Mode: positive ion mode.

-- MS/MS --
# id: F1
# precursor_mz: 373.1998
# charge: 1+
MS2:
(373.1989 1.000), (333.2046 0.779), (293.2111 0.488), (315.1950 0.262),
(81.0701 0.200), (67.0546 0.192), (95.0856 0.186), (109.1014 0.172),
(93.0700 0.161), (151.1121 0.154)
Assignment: Tentative composition C20H30NaO5+. This ion alone may not settle the call. Observed at 272 s.
Peak assignments: 373.1989: C20H30NaO5+ precursor; 293.2111: C18H29O3+; 151.1121: C10H15O+; 109.1014: C8H13+; 95.0856: C7H11+; 93.0700: C7H9+; 81.0701: C6H9+; 67.0546: C5H7+

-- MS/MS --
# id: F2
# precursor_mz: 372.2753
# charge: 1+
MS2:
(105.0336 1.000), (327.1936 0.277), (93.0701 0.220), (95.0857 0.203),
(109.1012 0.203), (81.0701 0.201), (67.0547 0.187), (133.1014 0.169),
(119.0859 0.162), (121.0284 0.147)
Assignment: Tentative composition C20H38NO5+. Observed at 272 s.
Peak assignments: 133.1014: C10H13+; 121.0284: C7H5O2+; 119.0859: C9H11+; 109.1012: C8H13+; 105.0336: C7H5O+; 95.0857: C7H11+; 93.0701: C7H9+; 81.0701: C6H9+; 67.0547: C5H7+

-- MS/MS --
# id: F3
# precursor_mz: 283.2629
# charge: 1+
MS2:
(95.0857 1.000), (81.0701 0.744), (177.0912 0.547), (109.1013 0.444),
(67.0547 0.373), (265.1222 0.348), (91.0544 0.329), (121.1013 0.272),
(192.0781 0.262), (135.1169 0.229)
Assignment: Ion C18H35O2+, likely [M+H]+ of C18H34O2; structure open. Observed at 273 s.
Peak assignments: 135.1169: C10H15+; 121.1013: C9H13+; 109.1013: C8H13+; 95.0857: C7H11+; 91.0544: C7H7+; 81.0701: C6H9+; 67.0547: C5H7+

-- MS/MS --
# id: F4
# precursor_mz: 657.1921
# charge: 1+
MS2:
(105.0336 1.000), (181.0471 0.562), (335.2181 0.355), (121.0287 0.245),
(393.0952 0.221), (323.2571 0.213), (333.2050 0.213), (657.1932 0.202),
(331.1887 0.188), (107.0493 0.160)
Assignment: Candidate ion formulas, none certain: C27H39NaO15P+ (score 0.08, explains 100%). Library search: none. Observed at 273 s.

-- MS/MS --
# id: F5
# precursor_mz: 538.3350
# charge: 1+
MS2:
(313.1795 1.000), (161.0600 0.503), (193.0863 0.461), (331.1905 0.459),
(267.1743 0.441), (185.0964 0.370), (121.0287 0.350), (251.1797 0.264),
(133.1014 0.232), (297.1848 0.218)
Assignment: By mass alone: 133.1014 C10H13+. No confident formula. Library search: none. Observed at 274 s.

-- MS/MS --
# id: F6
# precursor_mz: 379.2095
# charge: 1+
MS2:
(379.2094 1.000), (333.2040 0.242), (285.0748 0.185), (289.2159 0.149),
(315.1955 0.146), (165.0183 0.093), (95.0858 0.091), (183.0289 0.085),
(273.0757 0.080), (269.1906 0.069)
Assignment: Neutral losses: CH2O2 to 333.2040. By mass alone: 95.0858 C7H11+. No confident formula. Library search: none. Observed at 274 s.

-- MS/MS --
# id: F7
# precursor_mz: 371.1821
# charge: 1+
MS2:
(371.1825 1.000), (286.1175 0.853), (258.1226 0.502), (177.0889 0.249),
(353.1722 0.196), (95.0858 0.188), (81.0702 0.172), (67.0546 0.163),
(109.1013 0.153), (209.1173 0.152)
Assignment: Tentative composition C20H28NaO5+. This spectrum alone may not be enough to confirm it. Observed at 274 s.
Peak assignments: 371.1825: C20H28NaO5+ precursor; 353.1722: C20H26NaO4+; 286.1175: C15H19NaO4+•; 258.1226: C14H19NaO3+•; 209.1173: C12H17O3+; 177.0889: C9H14NaO2+; 109.1013: C8H13+; 95.0858: C7H11+; 81.0702: C6H9+; 67.0546: C5H7+

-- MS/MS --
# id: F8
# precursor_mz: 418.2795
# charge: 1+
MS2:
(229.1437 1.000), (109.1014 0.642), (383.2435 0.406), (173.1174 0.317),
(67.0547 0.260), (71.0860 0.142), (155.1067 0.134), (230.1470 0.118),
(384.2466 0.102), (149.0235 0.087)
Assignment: Tentative composition C21H40NO7+. Observed at 276 s.
Peak assignments: 383.2435: C21H35O6+; 229.1437: C12H21O4+; 173.1174: C9H17O3+; 155.1067: C9H15O2+; 149.0235: C8H5O3+; 109.1014: C8H13+; 71.0860: C5H11+; 67.0547: C5H7+

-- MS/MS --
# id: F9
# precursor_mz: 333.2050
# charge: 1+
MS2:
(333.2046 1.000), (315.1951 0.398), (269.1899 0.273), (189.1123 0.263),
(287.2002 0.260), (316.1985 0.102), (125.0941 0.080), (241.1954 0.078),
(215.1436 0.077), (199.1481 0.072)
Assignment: Ion C20H29O4+, likely [M+H]+ of C20H28O4; structure open. Observed at 278 s.
Peak assignments: 333.2046: C20H29O4+ precursor; 315.1951: C20H27O3+; 287.2002: C19H27O2+; 269.1899: C19H25O+; 241.1954: C18H25+; 215.1436: C15H19O+; 199.1481: C15H19+; 189.1123: C9H17O4+
Structure candidates for C20H28O4 [M+H]+, most likely first: 0.07 C=C1CCC2C(C)(CO)C(O)CCC2(C)C1C=CC1=CCOC1=O; 0.03 C=C1CC23CCC1CC2C1(C)CCCC2(CO)C(=O)OC(C21)C3O; 0.03 7beta,18-Dihydroxykaurenolide, C=C1CC23CC1CCC2C1(C)CCCC2(CO)C(=O)OC(C21)C3O; 0.87 none of these

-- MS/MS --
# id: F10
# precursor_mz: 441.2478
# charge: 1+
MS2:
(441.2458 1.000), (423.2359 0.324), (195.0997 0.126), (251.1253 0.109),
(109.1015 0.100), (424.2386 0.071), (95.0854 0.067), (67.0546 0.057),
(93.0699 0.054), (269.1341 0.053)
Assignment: Neutral losses: H2O to 423.2359. By mass alone: 109.1015 C8H13+, 95.0854 C7H11+, 93.0699 C7H9+, 67.0546 C5H7+. Candidate ion formulas, none certain: C22H34N4NaO4+ (score 0.09, explains 94%). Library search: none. Observed at 278 s.

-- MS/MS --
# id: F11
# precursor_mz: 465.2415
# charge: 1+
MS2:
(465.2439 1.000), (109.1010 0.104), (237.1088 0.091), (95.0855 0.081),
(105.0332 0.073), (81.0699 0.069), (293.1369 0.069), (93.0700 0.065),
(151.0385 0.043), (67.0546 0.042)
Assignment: By mass alone: 109.1010 C8H13+, 95.0855 C7H11+, 93.0700 C7H9+, 81.0699 C6H9+, 67.0546 C5H7+. No confident formula. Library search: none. Observed at 278 s.

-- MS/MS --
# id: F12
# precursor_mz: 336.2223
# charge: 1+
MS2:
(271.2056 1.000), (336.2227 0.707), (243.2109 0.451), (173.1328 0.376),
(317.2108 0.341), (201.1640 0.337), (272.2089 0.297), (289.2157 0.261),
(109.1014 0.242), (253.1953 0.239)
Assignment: By mass alone: 173.1328 C13H17+, 109.1014 C8H13+. No confident formula. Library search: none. Observed at 279 s.

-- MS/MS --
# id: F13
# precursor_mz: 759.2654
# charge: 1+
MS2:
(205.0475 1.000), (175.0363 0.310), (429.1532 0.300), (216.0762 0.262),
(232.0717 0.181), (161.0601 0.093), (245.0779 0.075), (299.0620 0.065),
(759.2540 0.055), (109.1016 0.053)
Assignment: By mass alone: 109.1016 C8H13+. No confident formula. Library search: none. Observed at 279 s.

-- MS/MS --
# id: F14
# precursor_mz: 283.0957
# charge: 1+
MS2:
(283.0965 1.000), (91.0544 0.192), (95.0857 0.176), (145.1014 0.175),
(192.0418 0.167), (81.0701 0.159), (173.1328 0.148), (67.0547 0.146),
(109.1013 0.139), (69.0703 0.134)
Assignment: Ion C17H15O4+, likely [M+H]+ of C17H14O4; structure open. Observed at 280 s.

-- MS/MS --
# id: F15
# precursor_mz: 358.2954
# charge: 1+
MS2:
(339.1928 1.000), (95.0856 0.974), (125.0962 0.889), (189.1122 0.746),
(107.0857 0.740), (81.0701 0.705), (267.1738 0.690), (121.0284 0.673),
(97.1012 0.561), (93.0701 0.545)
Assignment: Tentative composition C20H40NO4+. This ion alone may not settle the call. Observed at 280 s.
Peak assignments: 189.1122: C9H17O4+; 125.0962: C8H13O+; 121.0284: C7H5O2+; 107.0857: C8H11+; 97.1012: C7H13+; 95.0856: C7H11+; 93.0701: C7H9+; 81.0701: C6H9+

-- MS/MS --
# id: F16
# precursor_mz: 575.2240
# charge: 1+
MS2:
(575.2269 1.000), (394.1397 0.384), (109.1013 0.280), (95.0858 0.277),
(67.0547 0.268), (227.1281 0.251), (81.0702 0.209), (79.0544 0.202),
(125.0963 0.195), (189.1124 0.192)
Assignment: By mass alone: 125.0963 C8H13O+, 109.1013 C8H13+, 95.0858 C7H11+, 81.0702 C6H9+, 79.0544 C6H7+, 67.0547 C5H7+. Candidate ion formulas, none certain: C31H36NaO9+ (score 0.08, explains 100%). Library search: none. Observed at 280 s.

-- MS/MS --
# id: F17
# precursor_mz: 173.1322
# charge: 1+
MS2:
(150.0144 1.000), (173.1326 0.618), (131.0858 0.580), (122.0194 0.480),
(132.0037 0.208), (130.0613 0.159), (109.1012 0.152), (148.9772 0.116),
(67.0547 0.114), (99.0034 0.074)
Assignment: Ion formula C13H17+; adduct and structure open. Some main peaks are unassigned, so the spectrum may be mixed. Observed at 281 s.

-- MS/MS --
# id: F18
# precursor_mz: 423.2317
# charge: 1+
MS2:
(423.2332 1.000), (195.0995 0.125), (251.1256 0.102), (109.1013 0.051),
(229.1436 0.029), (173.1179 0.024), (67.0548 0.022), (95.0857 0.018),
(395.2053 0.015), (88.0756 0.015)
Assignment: Tentative composition C21H36NaO7+. Observed at 281 s.
Peak assignments: 423.2332: C21H36NaO7+ precursor; 395.2053: C19H32NaO7+; 251.1256: C12H20NaO4+; 229.1436: C12H21O4+; 195.0995: C9H16NaO3+; 173.1179: C9H17O3+; 109.1013: C8H13+; 95.0857: C7H11+; 67.0548: C5H7+

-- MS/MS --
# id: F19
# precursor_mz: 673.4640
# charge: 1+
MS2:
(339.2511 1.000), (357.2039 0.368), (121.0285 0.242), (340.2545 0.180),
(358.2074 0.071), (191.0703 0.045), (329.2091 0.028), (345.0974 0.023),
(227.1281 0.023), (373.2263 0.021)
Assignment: Candidate ion formulas, none certain: C33H70O11P+ (score 0.13, explains 97%). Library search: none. Observed at 282 s.

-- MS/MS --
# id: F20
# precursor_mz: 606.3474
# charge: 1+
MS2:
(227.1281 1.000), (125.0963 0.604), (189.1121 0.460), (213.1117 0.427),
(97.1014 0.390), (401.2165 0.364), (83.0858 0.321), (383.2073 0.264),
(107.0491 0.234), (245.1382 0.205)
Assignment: Tentative composition C29H52NO12+. Observed at 283 s.
Peak assignments: 401.2165: C20H33O8+; 383.2073: C20H31O7+; 245.1382: C12H21O5+; 227.1281: C12H19O4+; 213.1117: C11H17O4+; 189.1121: C9H17O4+; 125.0963: C8H13O+; 107.0491: C7H7O+; 97.1014: C7H13+; 83.0858: C6H11+

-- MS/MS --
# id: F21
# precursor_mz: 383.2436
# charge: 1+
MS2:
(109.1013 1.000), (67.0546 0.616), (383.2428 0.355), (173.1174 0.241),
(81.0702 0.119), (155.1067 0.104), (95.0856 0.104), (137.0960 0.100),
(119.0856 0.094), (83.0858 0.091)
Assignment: Candidate ion formulas, none certain: C21H35O6+ (score 0.53, explains 96%). Assuming C21H35O6+: fragments: 173.1174 C9H17O3+, 155.1067 C9H15O2+, 137.0960 C9H13O+, 119.0856 C9H11+, 109.1013 C8H13+, 95.0856 C7H11+, 83.0858 C6H11+, 81.0702 C6H9+, 67.0546 C5H7+. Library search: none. Observed at 283 s.

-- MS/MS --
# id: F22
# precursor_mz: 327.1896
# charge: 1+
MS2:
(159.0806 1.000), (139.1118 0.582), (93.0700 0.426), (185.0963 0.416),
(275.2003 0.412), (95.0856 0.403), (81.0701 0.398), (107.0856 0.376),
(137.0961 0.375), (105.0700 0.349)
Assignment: By mass alone: 107.0856 C8H11+, 105.0700 C8H9+, 95.0856 C7H11+, 93.0700 C7H9+, 81.0701 C6H9+. Candidate ion formulas, none certain: C16H27N2O5+ (score 0.09, explains 90%). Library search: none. Observed at 283 s.

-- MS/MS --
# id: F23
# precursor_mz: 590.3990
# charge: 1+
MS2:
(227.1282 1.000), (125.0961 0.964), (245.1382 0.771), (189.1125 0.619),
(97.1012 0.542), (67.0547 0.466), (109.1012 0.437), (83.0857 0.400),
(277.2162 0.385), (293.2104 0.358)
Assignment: By mass alone: 109.1012 C8H13+, 97.1012 C7H13+, 83.0857 C6H11+, 67.0547 C5H7+. No confident formula. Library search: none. Observed at 284 s.

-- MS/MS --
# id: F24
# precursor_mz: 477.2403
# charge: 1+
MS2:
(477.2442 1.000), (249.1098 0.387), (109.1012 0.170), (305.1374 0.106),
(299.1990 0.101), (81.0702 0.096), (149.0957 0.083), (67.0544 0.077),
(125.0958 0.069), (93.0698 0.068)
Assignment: By mass alone: 109.1012 C8H13+, 93.0698 C7H9+, 81.0702 C6H9+, 67.0544 C5H7+. No confident formula. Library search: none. Observed at 284 s.

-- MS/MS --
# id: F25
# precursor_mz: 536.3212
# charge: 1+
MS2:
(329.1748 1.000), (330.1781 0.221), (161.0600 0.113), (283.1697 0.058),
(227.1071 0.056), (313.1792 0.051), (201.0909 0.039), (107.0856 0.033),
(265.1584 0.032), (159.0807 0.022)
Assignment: Tentative composition C29H46NO8+. Observed at 284 s.
Peak assignments: 329.1748: C20H25O4+; 313.1792: C20H25O3+; 283.1697: C19H23O2+; 227.1071: C15H15O2+; 161.0600: C10H9O2+

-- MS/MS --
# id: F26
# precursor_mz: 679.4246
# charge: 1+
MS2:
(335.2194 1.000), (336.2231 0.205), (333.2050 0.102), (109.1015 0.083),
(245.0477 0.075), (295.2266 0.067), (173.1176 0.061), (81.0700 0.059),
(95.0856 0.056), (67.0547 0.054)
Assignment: By mass alone: 173.1176 C9H17O3+, 109.1015 C8H13+, 95.0856 C7H11+, 81.0700 C6H9+, 67.0547 C5H7+. No confident formula. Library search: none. Observed at 285 s.

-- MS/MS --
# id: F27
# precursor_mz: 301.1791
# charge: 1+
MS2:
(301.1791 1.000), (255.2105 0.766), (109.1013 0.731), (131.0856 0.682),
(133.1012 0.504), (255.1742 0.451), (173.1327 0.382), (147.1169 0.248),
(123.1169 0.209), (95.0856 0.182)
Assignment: Ion C19H25O3+, likely [M+H]+ of C19H24O3; structure open. Likely class: Prenol lipids. Observed at 285 s.
Peak assignments: 301.1791: C19H25O3+ precursor; 255.1742: C18H23O+; 173.1327: C13H17+; 147.1169: C11H15+; 133.1012: C10H13+; 131.0856: C10H11+; 123.1169: C9H15+; 109.1013: C8H13+; 95.0856: C7H11+
Structure candidates for C19H24O3 [M+H]+, most likely first: 0.49 Angustanoic acid G, CC(=O)c1ccc2c(c1)CCC1C(C)(C(=O)O)CCCC21C; 0.51 none of these

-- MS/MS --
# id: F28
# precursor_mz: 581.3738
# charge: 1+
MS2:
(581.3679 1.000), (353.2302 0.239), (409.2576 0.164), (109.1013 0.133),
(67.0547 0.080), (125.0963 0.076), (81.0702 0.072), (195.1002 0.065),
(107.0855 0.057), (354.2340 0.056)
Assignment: By mass alone: 125.0963 C8H13O+, 109.1013 C8H13+, 107.0855 C8H11+, 81.0702 C6H9+, 67.0547 C5H7+. No confident formula. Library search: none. Observed at 285 s.

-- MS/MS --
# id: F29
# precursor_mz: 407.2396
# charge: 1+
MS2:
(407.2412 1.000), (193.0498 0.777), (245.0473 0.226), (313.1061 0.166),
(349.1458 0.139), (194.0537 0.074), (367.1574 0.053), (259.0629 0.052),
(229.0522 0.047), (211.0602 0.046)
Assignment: Tentative composition C21H36NaO6+. Observed at 286 s.
Peak assignments: 407.2412: C21H36NaO6+ precursor; 211.0602: C10H11O5+; 193.0498: C10H9O4+

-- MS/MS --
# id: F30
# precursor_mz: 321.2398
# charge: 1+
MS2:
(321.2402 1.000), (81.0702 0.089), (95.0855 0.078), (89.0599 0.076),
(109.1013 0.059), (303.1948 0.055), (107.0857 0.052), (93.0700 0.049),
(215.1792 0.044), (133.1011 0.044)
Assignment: Tentative composition C18H34NaO3+. This spectrum alone may not be enough to confirm it. Observed at 288 s.
Peak assignments: 321.2402: C18H34NaO3+ precursor; 215.1792: C16H23+; 133.1011: C10H13+; 109.1013: C8H13+; 107.0857: C8H11+; 95.0855: C7H11+; 93.0700: C7H9+; 81.0702: C6H9+

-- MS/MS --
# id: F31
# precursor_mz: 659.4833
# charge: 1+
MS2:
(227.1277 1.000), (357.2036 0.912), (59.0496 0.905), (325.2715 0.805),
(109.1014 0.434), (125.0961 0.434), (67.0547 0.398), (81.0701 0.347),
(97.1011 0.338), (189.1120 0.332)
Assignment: By mass alone: 109.1014 C8H13+, 97.1011 C7H13+, 81.0701 C6H9+, 67.0547 C5H7+, 59.0496 C3H7O+. Candidate ion formulas, none certain: C38H68NaO7+ (score 0.12, explains 100%). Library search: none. Observed at 290 s.

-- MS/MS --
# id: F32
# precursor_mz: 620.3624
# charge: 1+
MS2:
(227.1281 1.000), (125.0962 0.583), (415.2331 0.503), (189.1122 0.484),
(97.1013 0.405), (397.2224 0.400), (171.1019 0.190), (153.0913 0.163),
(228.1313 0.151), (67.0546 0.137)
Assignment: Tentative composition C30H54NO12+. Observed at 291 s.
Peak assignments: 415.2331: C21H35O8+; 397.2224: C21H33O7+; 227.1281: C12H19O4+; 189.1122: C9H17O4+; 171.1019: C9H15O3+; 153.0913: C9H13O2+; 125.0962: C8H13O+; 97.1013: C7H13+; 67.0546: C5H7+

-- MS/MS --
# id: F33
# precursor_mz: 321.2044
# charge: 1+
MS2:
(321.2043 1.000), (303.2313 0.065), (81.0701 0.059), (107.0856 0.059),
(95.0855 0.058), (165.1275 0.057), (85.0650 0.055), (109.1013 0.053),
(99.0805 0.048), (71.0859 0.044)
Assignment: Tentative composition C19H29O4+. Observed at 293 s.
Peak assignments: 321.2043: C19H29O4+ precursor; 165.1275: C11H17O+; 109.1013: C8H13+; 107.0856: C8H11+; 99.0805: C6H11O+; 95.0855: C7H11+; 85.0650: C5H9O+; 81.0701: C6H9+; 71.0859: C5H11+

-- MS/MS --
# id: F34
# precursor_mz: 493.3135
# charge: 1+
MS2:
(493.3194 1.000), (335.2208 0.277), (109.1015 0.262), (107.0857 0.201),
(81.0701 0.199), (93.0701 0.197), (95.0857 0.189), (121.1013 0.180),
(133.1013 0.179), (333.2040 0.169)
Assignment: By mass alone: 133.1013 C10H13+, 121.1013 C9H13+, 109.1015 C8H13+, 107.0857 C8H11+, 95.0857 C7H11+, 93.0701 C7H9+, 81.0701 C6H9+. No confident formula. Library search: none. Observed at 293 s.

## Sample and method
Instrument: Q Exactive
Run type: medium control
Material: bedding
Study: ONR RatStudy
Keywords: Sleep Deprivation
MassIVE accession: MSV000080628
